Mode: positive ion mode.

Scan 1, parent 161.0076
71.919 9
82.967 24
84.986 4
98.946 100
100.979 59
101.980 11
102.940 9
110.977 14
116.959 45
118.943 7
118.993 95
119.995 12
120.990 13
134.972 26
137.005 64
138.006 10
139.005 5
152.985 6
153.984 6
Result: Likely inorganic or metal-containing ion. A better scan would help confirm this. It comes off at 15 s.

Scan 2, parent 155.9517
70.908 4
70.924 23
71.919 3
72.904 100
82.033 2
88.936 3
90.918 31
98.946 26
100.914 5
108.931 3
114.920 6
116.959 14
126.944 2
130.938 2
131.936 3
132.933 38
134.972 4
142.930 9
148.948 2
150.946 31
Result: Likely inorganic or metal-containing ion. It comes off at 16 s.

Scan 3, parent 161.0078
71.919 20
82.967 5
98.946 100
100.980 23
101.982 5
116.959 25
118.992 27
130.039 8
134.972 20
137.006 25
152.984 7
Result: Likely inorganic or metal-containing ion. It comes off at 16 s.

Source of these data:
Instrument: impact HD
Study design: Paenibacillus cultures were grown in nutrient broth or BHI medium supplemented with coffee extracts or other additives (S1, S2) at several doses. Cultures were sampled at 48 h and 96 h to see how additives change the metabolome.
Run type: blank
Data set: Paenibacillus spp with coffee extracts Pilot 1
Keywords: Paenibacillus, Coffee
Repository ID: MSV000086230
